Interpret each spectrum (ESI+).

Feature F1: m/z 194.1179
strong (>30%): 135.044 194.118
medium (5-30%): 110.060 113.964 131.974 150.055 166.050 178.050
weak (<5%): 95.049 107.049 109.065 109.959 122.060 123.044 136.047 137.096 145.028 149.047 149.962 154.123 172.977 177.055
Ion C11H16NO2+, likely [M+H]+ of C11H15NO2; structure open. Retention 166 s.
Assigned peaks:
95.049 C6H7O+ (C5H9NO lost)
107.049 C7H7O+ (C4H9NO lost)
110.060 C6H8NO+ (C5H8O lost)
122.060 C7H8NO+ (C4H8O lost)
135.044 C8H7O2+ (C3H9N lost)
150.055 C8H8NO2+ (C3H8 lost)
194.118 C11H16NO2+ (precursor)

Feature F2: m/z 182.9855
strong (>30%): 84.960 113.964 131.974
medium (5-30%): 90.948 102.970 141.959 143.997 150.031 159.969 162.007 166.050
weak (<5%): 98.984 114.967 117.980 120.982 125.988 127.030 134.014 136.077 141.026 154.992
Likely inorganic or metal-containing ion. Retention 167 s.

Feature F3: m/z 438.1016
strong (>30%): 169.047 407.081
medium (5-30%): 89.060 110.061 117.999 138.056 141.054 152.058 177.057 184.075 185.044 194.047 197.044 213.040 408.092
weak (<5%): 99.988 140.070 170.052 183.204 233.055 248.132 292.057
Ion C17H21NNaO11+, likely [M+Na]+ of C17H21NO11; structure open. This ion alone may not settle the call. Retention 168 s.
Assigned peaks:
89.060 C4H9O2+
110.061 C6H8NO+
169.047 C6H10NaO4+
184.075 C12H10NO+
185.044 C8H9O5+
197.044 C9H9O5+
213.040 C9H9O6+
407.081 C16H18NNaO10+•
408.092 C16H19NNaO10+ (CH2O lost)

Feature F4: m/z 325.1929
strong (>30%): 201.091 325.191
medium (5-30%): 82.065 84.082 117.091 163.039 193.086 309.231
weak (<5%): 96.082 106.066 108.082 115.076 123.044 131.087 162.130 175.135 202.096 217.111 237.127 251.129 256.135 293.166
Candidate ion formulas, none certain: C20H25N2O2+ 0.11. Low-mass fragments fit 115.076 C6H11O2+, 108.082 C7H10N+, 106.066 C7H8N+, 96.082 C6H10N+, 84.082 C5H10N+, 82.065 C5H8N+. Often a marker: 84.082 (lysine or pipecolate immonium); isomers are possible. Retention 168 s.

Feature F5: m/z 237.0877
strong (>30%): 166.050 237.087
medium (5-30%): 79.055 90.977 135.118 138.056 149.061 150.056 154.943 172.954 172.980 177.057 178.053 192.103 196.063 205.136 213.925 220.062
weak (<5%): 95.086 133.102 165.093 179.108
Tentative composition C11H13N2O4+. A better scan would help confirm this. Retention 168 s.

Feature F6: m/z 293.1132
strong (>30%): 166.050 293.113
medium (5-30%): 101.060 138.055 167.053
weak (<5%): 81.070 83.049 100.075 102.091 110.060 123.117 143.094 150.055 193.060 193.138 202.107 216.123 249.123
Candidate ion formulas, none certain: C14H17N2O5+ 0.61. The first would be C14H16N2O5 as [M+H]+. Under C14H17N2O5+: fragments: 193.060 C9H9N2O3+, 166.050 C8H8NO3+, 138.055 C7H8NO2+, 110.060 C6H8NO+, 102.091 C5H12NO+, 101.060 C5H9O2+, 100.075 C5H10NO+, 83.049 C5H7O+. Retention 169 s.

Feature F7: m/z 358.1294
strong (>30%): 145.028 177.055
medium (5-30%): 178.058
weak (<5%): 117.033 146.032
Tentative composition C19H20NO6+. Retention 169 s.
Assigned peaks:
145.028 C9H5O2+
177.055 C10H9O3+

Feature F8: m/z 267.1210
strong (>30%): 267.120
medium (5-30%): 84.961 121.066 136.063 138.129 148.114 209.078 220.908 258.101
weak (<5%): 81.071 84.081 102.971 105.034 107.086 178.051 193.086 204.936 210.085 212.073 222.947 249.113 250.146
Tentative composition C12H20NaO5+. A better scan would help confirm this. Retention 170 s.

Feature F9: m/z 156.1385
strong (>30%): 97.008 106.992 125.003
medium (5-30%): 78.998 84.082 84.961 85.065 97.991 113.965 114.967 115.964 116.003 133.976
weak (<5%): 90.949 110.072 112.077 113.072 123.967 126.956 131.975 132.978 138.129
Composition C9H18NO+; not identified further. Possibly formed in the source. Some main peaks are unassigned, so the spectrum may be mixed. Retention 172 s.

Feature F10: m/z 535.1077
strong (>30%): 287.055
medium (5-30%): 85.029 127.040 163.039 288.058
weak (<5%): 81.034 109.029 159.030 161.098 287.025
Tentatively UNII-Y21Y84KXUM, O=C(O)CC(=O)OCC1OC(Oc2c(-c3ccc(O)cc3)oc3cc(O)cc(O)c3c2=O)C(O)C(O)C1O or a related isomer (C24H22O14, [M+H]+). Retention 173 s.
Candidates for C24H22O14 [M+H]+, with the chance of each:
UNII-Y21Y84KXUM, O=C(O)CC(=O)OCC1OC(Oc2c(-c3ccc(O)cc3)oc3cc(O)cc(O)c3c2=O)C(O)C(O)C1O, p=67%
none of these, p=33%
Assigned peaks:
85.029 C4H5O2+
163.039 C9H7O3+
287.025 C7H11O12+
287.055 C15H11O6+

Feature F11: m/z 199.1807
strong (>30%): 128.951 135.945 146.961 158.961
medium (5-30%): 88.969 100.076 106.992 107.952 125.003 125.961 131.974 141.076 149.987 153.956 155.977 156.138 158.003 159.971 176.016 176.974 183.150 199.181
Tentative composition C11H23N2O+. The call may need more than this one scan. Some main peaks are unassigned, so the spectrum may be mixed. Retention 173 s.

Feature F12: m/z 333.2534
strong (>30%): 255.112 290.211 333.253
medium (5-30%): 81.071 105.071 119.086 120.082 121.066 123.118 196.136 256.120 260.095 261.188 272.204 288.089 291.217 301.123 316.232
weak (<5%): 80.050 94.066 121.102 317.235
Low-mass fragments fit 123.118 C9H15+, 121.102 C9H13+, 119.086 C9H11+, 94.066 C6H8N+, 81.071 C6H9+, 80.050 C5H6N+. Retention 176 s.

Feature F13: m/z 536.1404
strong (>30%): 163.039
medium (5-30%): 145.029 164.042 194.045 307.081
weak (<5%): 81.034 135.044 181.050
Ion C24H26NO13+, likely [M+NH4]+ of C24H22O13; structure open. Retention 176 s.
Assigned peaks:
145.029 C9H5O2+
163.039 C9H7O3+
194.045 C9H8NO4+
307.081 C15H15O7+

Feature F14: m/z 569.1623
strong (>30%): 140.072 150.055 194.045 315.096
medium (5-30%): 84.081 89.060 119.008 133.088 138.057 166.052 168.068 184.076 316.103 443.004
Low-mass fragments fit 89.060 C4H9O2+, 84.081 C5H10N+. Retention 177 s.

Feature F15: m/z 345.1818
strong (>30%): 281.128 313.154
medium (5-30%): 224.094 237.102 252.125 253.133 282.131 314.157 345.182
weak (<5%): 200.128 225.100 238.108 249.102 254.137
Ion C19H25N2O4+, likely [M+H]+ of C19H24N2O4; structure open. Retention 177 s.
Assigned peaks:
252.125 C16H16N2O+•
253.133 C16H17N2O+ (C3H8O3 lost)
281.128 C17H17N2O2+ (C2H8O2 lost)
313.154 C18H21N2O3+ (CH4O lost)
345.182 C19H25N2O4+ (precursor)

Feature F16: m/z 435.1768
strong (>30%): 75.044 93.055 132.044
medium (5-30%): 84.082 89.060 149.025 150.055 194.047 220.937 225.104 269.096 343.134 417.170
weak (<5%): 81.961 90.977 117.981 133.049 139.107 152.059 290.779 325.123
Ion C21H27N2O8+, likely [M+H]+ of C21H26N2O8; structure open. Retention 177 s.
Candidates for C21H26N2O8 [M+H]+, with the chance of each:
O=C(Nc1ccc(Cc2ccc(NC(=O)OCC(O)CO)cc2)cc1)OCC(O)CO (in silico), p=20%
O=C(Nc1ccc(Cc2ccc(NC(=O)OC(CO)CO)cc2)cc1)OC(CO)CO, p=3%
none of these, p=77%
Assigned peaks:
75.044 C3H7O2+
84.082 C5H10N+
89.060 C4H9O2+
93.055 C3H9O3+
132.044 C8H6NO+
150.055 C8H8NO2+
269.096 C20H13O+

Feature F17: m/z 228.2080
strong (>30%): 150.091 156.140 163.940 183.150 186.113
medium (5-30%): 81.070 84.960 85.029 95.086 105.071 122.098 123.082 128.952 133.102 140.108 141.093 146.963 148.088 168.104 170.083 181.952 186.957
Tentative composition C12H26N3O+. A better scan would help confirm this. Retention 177 s.

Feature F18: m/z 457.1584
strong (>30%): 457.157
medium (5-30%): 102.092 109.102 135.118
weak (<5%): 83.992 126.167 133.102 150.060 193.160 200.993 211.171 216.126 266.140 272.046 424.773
Tentative composition C21H26N2NaO8+. This ion alone may not settle the call. Retention 178 s.

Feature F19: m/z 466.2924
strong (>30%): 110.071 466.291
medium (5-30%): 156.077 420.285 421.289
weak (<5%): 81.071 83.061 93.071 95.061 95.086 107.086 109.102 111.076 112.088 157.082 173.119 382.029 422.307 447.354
Tentative composition C24H40N3O6+. Retention 178 s.
Assigned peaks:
95.061 C5H7N2+
95.086 C7H11+
110.071 C5H8N3+
156.077 C6H10N3O2+
420.285 C23H38N3O4+ (CH2O2 lost)
466.291 C24H40N3O6+ (precursor)

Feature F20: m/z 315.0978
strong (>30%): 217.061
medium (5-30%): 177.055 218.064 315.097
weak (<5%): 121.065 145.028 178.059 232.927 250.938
Candidate ion formulas, none certain: C16H15N2O5+ 0.84. The first would be C16H14N2O5 as [M+H]+. Under C16H15N2O5+: fragment formulas: 217.061 C11H9N2O3+, 177.055 C10H9O3+, 121.065 C8H9O+. Retention 179 s.

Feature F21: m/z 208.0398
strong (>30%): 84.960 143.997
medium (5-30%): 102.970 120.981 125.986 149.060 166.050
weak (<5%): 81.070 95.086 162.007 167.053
Probably not a sample metabolite as such: calcium adduct ion, CaC7H10N3O2+. Retention 179 s.

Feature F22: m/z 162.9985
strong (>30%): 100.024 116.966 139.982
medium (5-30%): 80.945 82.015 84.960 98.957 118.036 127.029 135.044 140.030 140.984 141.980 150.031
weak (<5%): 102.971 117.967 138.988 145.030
Likely inorganic or metal-containing ion. A better scan would help confirm this. Retention 179 s.

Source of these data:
Organism or sample type: Zea mays
Acquired on: Q-Exactive
Preparation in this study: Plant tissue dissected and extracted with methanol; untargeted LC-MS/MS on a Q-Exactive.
Treatment: untreated control
Material: corn plant tissue
Extract: methanol
Title: Corn-Bacillus Interaction V
Keywords: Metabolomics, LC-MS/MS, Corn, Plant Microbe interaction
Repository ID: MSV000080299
